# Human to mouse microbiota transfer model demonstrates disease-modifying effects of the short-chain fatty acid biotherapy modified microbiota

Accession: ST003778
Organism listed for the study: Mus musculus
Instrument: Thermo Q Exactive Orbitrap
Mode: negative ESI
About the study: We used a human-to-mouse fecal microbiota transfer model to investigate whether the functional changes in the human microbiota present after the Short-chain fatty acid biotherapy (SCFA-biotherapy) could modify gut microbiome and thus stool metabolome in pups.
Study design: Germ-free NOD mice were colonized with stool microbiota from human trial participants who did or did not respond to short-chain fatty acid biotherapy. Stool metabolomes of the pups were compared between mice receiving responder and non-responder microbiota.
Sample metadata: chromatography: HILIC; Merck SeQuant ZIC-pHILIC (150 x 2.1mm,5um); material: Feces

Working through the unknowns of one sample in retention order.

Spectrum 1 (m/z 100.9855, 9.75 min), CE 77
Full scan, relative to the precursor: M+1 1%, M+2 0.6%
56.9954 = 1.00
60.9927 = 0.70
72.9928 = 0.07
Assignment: Neutral losses: CO2 to 56.9954. Formula: undetermined. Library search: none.

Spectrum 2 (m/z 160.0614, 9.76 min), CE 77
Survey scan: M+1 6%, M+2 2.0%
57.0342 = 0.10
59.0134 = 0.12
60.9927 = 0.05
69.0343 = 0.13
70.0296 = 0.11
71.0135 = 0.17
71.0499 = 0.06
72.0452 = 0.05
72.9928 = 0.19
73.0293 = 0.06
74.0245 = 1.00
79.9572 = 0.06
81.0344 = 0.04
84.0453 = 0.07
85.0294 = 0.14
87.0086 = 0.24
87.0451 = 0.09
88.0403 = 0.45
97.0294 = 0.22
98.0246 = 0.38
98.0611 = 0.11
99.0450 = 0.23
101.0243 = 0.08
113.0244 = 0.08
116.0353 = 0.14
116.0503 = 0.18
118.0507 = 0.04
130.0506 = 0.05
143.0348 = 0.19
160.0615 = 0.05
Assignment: Tentatively N-acetyl-threonine, CC(=O)NC(C(=O)O)C(C)O or a related isomer (C6H11NO4, [M-H]-). Class: Carboxylic acids and derivatives. Estimated probability 0.59.
Structure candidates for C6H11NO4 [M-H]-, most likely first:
- 44% N-acetyl-threonine, CC(=O)NC(C(=O)O)C(C)O
- 56% none of these
Fragment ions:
- 160.0615 = C6H10NO4- (precursor)
- 143.0348 = C6H7O4-
- 130.0506 = C5H8NO3-
- 118.0507 = C4H8NO3-
- 116.0353 = C4H6NO3-
- 113.0244 = C5H5O3-
- 101.0243 = C4H5O3-
- 99.0450 = C5H7O2-
- 98.0611 = C5H8NO-
- 98.0246 = C4H4NO2-
- 97.0294 = C5H5O2-
- 88.0403 = C3H6NO2-
- 87.0451 = C4H7O2-
- 87.0086 = C3H3O3-
- 85.0294 = C4H5O2-
- 84.0453 = C4H6NO-
- 81.0344 = C5H5O-
- 74.0245 = C2H4NO2-
- 73.0293 = C3H5O2-
- 72.9928 = C2HO3-
- 72.0452 = C3H6NO-
- 71.0499 = C4H7O-
- 71.0135 = C3H3O2-
- 70.0296 = C3H4NO-
- 69.0343 = C4H5O-
- 60.9927 = CHO3-
- 59.0134 = C2H3O2-
- 57.0342 = C3H5O-

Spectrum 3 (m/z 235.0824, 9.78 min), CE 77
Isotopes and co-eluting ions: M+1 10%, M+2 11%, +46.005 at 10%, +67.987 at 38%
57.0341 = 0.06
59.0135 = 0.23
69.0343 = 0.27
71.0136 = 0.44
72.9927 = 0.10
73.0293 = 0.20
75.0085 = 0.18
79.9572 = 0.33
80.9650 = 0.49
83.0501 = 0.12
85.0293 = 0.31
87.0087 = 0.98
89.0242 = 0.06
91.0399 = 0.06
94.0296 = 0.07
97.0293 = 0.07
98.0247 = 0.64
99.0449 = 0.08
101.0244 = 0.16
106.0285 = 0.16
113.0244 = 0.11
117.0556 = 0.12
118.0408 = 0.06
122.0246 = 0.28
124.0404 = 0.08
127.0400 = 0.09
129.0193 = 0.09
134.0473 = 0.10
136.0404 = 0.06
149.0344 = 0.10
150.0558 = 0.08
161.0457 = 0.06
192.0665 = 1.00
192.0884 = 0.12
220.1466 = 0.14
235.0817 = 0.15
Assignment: C9H15O7-; most likely C9H16O7 as [M-H]-. No structure assigned.

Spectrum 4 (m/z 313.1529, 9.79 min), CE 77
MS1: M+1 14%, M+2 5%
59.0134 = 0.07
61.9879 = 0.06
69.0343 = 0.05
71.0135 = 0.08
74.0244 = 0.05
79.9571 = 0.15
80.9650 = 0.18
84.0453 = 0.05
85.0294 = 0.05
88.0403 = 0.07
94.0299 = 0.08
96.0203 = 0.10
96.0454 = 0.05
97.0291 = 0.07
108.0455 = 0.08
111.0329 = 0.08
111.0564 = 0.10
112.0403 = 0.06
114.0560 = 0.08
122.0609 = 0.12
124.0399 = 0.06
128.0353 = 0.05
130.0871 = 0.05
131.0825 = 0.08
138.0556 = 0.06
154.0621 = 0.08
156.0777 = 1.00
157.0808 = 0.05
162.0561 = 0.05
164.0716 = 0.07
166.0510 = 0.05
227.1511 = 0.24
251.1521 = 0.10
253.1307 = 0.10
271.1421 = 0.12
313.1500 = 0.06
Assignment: Neutral losses: C2H2O to 271.1421. Low-mass fragments fit 156.0777 C6H10N3O2-, 154.0621 C6H8N3O2-, 138.0556 C7H8NO2-, 131.0825 C5H11N2O2-, 130.0871 C6H12NO2-, 128.0353 C5H6NO3-, 124.0399 C6H6NO2-, 122.0609 C7H8NO-, 114.0560 C5H8NO2-, 112.0403 C5H6NO2-, 111.0564 C5H7N2O-, 108.0455 C6H6NO-, 97.0291 C5H5O2-, 96.0454 C5H6NO-, 96.0203 C3H2N3O-, 94.0299 C5H4NO-, 88.0403 C3H6NO2-, 85.0294 C4H5O2-, 84.0453 C4H6NO-, 74.0244 C2H4NO2-, 71.0135 C3H3O2-, 69.0343 C4H5O-, 59.0134 C2H3O2-. Formula: undetermined. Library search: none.

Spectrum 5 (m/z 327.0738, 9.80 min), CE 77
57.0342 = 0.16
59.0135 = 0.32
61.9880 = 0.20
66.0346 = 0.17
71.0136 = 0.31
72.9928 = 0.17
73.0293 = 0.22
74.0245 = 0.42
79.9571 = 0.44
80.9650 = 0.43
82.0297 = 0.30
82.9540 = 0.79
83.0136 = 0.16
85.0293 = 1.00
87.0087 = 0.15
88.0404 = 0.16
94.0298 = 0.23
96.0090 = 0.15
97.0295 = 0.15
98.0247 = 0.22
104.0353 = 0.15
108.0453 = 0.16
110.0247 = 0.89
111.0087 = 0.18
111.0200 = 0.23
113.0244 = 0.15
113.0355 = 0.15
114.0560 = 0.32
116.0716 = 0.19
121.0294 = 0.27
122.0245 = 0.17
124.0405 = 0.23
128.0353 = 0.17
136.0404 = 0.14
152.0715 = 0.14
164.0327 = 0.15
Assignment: Low-mass fragments fit 152.0715 C8H10NO2-, 128.0353 C5H6NO3-, 124.0405 C6H6NO2-, 116.0716 C5H10NO2-, 114.0560 C5H8NO2-, 113.0355 C4H5N2O2-, 113.0244 C5H5O3-, 111.0200 C4H3N2O2-, 111.0087 C5H3O3-, 110.0247 C5H4NO2-, 108.0453 C6H6NO-, 104.0353 C3H6NO3-, 98.0247 C4H4NO2-, 97.0295 C5H5O2-, 96.0090 C4H2NO2-, 94.0298 C5H4NO-, 88.0404 C3H6NO2-, 87.0087 C3H3O3-, 85.0293 C4H5O2-, 83.0136 C4H3O2-, 82.0297 C4H4NO-, 74.0245 C2H4NO2-, 73.0293 C3H5O2-, 72.9928 C2HO3-, 71.0136 C3H3O2-, 66.0346 C4H4N-, 59.0135 C2H3O2-, 57.0342 C3H5O-. Possible markers: 74.0245 (glycinate). Formula: undetermined. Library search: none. The spectrum may be mixed.

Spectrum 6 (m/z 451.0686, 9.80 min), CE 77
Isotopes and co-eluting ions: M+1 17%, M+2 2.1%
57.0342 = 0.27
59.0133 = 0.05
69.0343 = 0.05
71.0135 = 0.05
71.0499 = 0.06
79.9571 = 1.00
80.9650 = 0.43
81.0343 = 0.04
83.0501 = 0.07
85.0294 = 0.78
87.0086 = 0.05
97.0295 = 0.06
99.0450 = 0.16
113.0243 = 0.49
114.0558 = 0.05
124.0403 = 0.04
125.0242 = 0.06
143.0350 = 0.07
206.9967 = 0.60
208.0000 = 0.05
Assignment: Low-mass fragments fit 143.0350 C6H7O4-, 125.0242 C6H5O3-, 113.0243 C5H5O3-, 99.0450 C5H7O2-, 97.0295 C5H5O2-, 87.0086 C3H3O3-, 85.0294 C4H5O2-, 83.0501 C5H7O-, 71.0499 C4H7O-, 71.0135 C3H3O2-, 69.0343 C4H5O-, 57.0342 C3H5O-. Possible markers: 113.0243 (hexuronic acid or hexose fragment). Candidate ion formulas, none certain: C20H19O10S- 0.11. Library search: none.

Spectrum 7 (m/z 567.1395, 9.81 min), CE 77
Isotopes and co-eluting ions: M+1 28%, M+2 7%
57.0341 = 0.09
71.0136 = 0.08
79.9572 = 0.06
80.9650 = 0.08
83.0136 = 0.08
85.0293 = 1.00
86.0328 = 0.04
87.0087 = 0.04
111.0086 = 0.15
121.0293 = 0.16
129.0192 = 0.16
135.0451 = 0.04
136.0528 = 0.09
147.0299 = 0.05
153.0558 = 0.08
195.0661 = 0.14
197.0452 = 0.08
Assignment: Low-mass fragments fit 153.0558 C8H9O3-, 147.0299 C5H7O5-, 129.0192 C5H5O4-, 111.0086 C5H3O3-, 85.0293 C4H5O2-, 83.0136 C4H3O2-, 71.0136 C3H3O2-, 57.0341 C3H5O-. Candidate ion formulas, none certain: C23H27N4O11S- 0.21. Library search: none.

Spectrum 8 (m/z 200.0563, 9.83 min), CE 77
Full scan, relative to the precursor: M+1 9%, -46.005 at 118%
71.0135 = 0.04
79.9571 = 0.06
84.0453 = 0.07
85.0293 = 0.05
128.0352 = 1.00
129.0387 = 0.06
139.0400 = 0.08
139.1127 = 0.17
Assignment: Best ion formula, uncertain: C8H10NO5-. Class: Carboxylic acids and derivatives. Estimated probability 0.90.
Fragment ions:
- 139.0400 = C7H7O3-
- 128.0352 = C5H6NO3-
- 85.0293 = C4H5O2-
- 84.0453 = C4H6NO-
- 71.0135 = C3H3O2-

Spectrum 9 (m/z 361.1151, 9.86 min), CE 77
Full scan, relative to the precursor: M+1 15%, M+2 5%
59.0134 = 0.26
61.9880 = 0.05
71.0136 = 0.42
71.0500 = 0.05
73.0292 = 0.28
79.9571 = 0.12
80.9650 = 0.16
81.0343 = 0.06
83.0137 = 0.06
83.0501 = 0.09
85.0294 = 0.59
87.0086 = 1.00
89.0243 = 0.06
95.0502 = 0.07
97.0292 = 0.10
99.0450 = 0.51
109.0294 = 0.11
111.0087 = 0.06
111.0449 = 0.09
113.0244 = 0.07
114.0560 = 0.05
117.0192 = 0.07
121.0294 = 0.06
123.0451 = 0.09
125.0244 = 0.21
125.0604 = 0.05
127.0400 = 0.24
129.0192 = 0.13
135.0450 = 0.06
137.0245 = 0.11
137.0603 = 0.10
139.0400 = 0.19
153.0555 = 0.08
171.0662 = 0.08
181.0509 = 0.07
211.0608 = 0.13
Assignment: Candidate ion formulas, none certain: C16H17N4O6- 0.59; C15H21O10- 0.34. The first would be C16H18N4O6 as [M-H]-. If C16H17N4O6-: assigned ions: 211.0608 C10H11O5-, 171.0662 C8H11O4-, 153.0555 C8H9O3-, 139.0400 C7H7O3-, 137.0603 C8H9O2-, 137.0245 C7H5O3-, 135.0450 C8H7O2-, 129.0192 C5H5O4-, 127.0400 C6H7O3-, 125.0604 C7H9O2-, 125.0244 C6H5O3-, 123.0451 C7H7O2-, 121.0294 C7H5O2-, 117.0192 C4H5O4-, 114.0560 C5H8NO2-, 113.0244 C5H5O3-, 111.0449 C6H7O2-, 111.0087 C5H3O3-, 109.0294 C6H5O2-, 99.0450 C5H7O2-, 97.0292 C5H5O2-, 95.0502 C6H7O-, 89.0243 C3H5O3-, 87.0086 C3H3O3-, 85.0294 C4H5O2-, 83.0501 C5H7O-, 83.0137 C4H3O2-, 81.0343 C5H5O-, 73.0292 C3H5O2-, 71.0500 C4H7O-, 71.0136 C3H3O2-, 59.0134 C2H3O2-. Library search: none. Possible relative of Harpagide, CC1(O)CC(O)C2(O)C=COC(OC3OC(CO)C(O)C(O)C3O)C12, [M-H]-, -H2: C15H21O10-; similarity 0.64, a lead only.

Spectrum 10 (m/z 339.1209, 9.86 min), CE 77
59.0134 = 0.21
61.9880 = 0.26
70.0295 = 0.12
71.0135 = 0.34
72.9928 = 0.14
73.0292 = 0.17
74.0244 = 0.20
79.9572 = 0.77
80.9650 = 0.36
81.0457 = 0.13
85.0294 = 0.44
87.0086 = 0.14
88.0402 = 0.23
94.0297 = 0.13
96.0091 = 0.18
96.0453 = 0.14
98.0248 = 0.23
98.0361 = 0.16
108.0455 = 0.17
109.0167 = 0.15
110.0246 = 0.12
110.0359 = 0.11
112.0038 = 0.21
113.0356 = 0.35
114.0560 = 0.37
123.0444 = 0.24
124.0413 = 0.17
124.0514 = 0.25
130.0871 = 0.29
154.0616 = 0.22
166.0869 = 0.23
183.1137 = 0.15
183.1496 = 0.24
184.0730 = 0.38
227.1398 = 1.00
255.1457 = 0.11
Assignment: Low-mass fragments fit 154.0616 C6H8N3O2-, 130.0871 C6H12NO2-, 124.0514 C5H6N3O-, 114.0560 C5H8NO2-, 113.0356 C4H5N2O2-, 112.0038 C4H2NO3-, 110.0359 C4H4N3O-, 110.0246 C5H4NO2-, 108.0455 C6H6NO-, 98.0361 C3H4N3O-, 98.0248 C4H4NO2-, 96.0453 C5H6NO-, 96.0091 C4H2NO2-, 94.0297 C5H4NO-, 88.0402 C3H6NO2-, 87.0086 C3H3O3-, 85.0294 C4H5O2-, 81.0457 C4H5N2-, 74.0244 C2H4NO2-, 73.0292 C3H5O2-, 72.9928 C2HO3-, 71.0135 C3H3O2-, 70.0295 C3H4NO-, 59.0134 C2H3O2-. Possible markers: 74.0244 (glycinate). Formula: undetermined. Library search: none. The spectrum may be mixed.

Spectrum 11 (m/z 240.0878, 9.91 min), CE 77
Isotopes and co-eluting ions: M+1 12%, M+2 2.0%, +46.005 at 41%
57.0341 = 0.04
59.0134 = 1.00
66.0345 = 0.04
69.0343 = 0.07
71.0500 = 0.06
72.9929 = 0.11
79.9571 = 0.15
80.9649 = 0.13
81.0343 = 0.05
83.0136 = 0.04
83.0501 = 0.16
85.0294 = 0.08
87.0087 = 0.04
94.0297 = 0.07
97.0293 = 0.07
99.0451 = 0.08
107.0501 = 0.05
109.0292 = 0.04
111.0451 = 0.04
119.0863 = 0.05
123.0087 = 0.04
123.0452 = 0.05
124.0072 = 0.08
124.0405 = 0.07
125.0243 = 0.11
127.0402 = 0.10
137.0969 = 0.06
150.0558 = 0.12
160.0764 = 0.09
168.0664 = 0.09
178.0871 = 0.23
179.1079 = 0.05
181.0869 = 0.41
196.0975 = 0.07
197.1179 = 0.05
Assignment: Best ion formula, uncertain: C11H14NO5-. Estimated probability 0.86.
Fragment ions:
- 196.0975 = C10H14NO3-
- 181.0869 = C10H13O3-
- 178.0871 = C10H12NO2-
- 168.0664 = C8H10NO3-
- 160.0764 = C10H10NO-
- 150.0558 = C8H8NO2-
- 137.0969 = C9H13O-
- 127.0402 = C6H7O3-
- 125.0243 = C6H5O3-
- 124.0405 = C6H6NO2-
- 123.0452 = C7H7O2-
- 119.0863 = C9H11-
- 111.0451 = C6H7O2-
- 109.0292 = C6H5O2-
- 107.0501 = C7H7O-
- 99.0451 = C5H7O2-
- 97.0293 = C5H5O2-
- 94.0297 = C5H4NO-
- 87.0087 = C3H3O3-
- 85.0294 = C4H5O2-
- 83.0501 = C5H7O-
- 83.0136 = C4H3O2-
- 81.0343 = C5H5O-
- 72.9929 = C2HO3-
- 71.0500 = C4H7O-
- 69.0343 = C4H5O-
- 66.0345 = C4H4N-
- 59.0134 = C2H3O2-
- 57.0341 = C3H5O-

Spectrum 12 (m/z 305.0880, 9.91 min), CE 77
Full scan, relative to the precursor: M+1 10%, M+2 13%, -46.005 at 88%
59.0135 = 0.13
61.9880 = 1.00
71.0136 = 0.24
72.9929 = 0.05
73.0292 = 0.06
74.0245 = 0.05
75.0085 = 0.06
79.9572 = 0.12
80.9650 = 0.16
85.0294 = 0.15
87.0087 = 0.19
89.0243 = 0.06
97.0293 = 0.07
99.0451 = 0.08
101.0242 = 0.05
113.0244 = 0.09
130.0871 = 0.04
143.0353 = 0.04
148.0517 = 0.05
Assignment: Composition C12H17O9-; not identified further. This ion alone may not settle the call. Some main peaks are unassigned, so the spectrum may be mixed.

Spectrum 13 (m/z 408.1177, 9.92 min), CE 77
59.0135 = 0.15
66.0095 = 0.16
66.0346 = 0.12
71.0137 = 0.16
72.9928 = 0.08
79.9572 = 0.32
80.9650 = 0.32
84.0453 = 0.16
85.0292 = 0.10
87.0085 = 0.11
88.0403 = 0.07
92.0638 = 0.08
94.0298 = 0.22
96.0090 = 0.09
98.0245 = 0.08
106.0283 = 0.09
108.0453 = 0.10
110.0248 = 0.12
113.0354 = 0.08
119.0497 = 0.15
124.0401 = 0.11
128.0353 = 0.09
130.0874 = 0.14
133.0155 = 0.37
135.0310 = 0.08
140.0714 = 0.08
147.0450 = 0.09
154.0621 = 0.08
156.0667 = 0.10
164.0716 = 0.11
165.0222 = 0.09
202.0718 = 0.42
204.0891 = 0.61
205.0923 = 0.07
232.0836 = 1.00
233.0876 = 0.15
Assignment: Low-mass fragments fit 156.0667 C7H10NO3-, 154.0621 C6H8N3O2-, 140.0714 C7H10NO2-, 135.0310 C5H3N4O-, 130.0874 C6H12NO2-, 128.0353 C5H6NO3-, 124.0401 C6H6NO2-, 113.0354 C4H5N2O2-, 110.0248 C5H4NO2-, 108.0453 C6H6NO-, 98.0245 C4H4NO2-, 96.0090 C4H2NO2-, 94.0298 C5H4NO-, 88.0403 C3H6NO2-, 87.0085 C3H3O3-, 85.0292 C4H5O2-, 84.0453 C4H6NO-, 72.9928 C2HO3-, 71.0137 C3H3O2-, 66.0346 C4H4N-, 59.0135 C2H3O2-. Formula: undetermined. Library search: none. The spectrum may be mixed.

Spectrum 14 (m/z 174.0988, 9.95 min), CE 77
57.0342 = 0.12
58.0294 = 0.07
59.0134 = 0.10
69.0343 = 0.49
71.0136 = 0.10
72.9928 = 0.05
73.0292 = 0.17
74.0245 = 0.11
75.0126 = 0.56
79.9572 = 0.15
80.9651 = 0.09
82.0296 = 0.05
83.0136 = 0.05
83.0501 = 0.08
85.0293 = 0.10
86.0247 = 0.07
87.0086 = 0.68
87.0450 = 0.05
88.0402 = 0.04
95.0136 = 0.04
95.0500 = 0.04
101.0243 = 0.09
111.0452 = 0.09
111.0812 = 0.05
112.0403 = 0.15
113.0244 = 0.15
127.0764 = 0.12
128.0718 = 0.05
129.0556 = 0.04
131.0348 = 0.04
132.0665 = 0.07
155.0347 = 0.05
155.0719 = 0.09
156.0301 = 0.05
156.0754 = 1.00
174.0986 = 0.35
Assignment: Formula: undetermined. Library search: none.

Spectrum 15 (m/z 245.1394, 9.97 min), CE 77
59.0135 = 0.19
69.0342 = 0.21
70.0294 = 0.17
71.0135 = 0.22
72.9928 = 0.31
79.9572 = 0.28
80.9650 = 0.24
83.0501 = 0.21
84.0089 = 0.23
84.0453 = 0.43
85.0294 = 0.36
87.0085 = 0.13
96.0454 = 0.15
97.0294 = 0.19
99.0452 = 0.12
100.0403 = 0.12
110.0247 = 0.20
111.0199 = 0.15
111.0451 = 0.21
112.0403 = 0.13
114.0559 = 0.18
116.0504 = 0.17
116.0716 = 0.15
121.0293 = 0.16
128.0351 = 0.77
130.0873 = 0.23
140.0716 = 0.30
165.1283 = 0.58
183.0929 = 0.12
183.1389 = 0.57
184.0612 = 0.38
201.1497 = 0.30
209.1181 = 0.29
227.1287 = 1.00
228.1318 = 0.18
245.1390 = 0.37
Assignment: C12H21O5-; most likely C12H22O5 as [M-H]-. No structure assigned. Estimated probability 0.70. The spectrum may be mixed.
Structure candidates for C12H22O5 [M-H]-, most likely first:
- 15% 6-hydroxydodecanedioic acid, O=C(O)CCCCCC(O)CCCCC(=O)O
- 9% 2-hydroxydodecanedioic acid, O=C(O)CCCCCCCCCC(O)C(=O)O
- 7% 3-hydroxydodecanedioic acid, O=C(O)CCCCCCCCC(O)CC(=O)O
- 69% none of these
Fragment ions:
- 245.1390 = C12H21O5- (precursor)
- 227.1287 = C12H19O4-
- 209.1181 = C12H17O3-
- 201.1497 = C11H21O3-
- 183.1389 = C11H19O2-
- 165.1283 = C11H17O-
- 121.0293 = C7H5O2-
- 111.0451 = C6H7O2-
- 99.0452 = C5H7O2-
- 97.0294 = C5H5O2-
- 87.0085 = C3H3O3-
- 85.0294 = C4H5O2-
- 83.0501 = C5H7O-
- 72.9928 = C2HO3-
- 71.0135 = C3H3O2-
- 69.0342 = C4H5O-
- 59.0135 = C2H3O2-

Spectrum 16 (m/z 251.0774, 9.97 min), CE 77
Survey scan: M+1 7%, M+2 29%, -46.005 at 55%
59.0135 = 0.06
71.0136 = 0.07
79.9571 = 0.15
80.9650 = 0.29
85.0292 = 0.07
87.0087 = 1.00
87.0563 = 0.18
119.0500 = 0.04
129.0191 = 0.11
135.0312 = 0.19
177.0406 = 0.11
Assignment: Best ion formula, uncertain: C9H15O8-. Estimated probability 0.79.
Fragment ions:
- 177.0406 = C6H9O6-
- 129.0191 = C5H5O4-
- 119.0500 = C8H7O-
- 87.0087 = C3H3O3-
- 85.0292 = C4H5O2-
- 71.0136 = C3H3O2-
- 59.0135 = C2H3O2-
